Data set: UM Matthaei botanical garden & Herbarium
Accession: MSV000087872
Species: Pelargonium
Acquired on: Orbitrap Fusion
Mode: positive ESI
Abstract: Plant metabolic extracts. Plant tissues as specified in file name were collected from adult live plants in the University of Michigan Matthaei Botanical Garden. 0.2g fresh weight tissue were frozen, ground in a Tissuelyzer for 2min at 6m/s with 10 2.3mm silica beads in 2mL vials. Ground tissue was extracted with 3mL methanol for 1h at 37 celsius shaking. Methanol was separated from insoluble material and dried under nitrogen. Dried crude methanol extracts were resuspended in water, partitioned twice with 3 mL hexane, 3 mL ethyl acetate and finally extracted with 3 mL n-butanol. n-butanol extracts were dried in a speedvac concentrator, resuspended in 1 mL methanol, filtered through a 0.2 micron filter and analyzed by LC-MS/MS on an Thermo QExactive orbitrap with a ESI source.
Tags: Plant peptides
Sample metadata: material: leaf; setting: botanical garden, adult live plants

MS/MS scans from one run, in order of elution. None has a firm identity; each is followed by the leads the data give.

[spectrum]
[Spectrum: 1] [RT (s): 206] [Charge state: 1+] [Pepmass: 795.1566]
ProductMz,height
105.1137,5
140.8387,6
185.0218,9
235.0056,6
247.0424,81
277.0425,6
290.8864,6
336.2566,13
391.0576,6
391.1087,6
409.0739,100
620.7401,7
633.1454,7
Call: Likely formula C16H18O11 ([2M+Na]+, ion C32H36NaO22+). This ion alone may not settle the call.
Peak formulas, by exact mass: 409.0739: C16H18NaO11+ | 247.0424: C7H12NaO8+ | 235.0056: C5H8NaO9+ | 185.0218: C9H6NaO3+

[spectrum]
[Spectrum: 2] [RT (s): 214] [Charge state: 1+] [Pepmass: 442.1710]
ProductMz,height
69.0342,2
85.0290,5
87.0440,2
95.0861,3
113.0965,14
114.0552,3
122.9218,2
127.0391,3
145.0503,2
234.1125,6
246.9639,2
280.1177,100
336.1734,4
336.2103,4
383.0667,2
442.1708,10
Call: Tentative composition C20H28NO10+.
Peak formulas, by exact mass: 442.1708: precursor | 280.1177: C14H18NO5+ | 234.1125: C13H16NO3+ | 113.0965: C7H13O+ | 85.0290: C4H5O2+

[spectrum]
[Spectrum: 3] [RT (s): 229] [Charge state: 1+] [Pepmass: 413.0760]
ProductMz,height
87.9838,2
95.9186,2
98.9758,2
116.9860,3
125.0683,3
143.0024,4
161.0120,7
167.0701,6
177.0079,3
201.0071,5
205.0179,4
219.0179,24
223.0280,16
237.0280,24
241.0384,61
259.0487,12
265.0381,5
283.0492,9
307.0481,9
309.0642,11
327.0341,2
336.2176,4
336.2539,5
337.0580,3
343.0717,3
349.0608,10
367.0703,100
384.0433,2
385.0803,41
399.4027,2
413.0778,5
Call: Likely metal adduct ion.
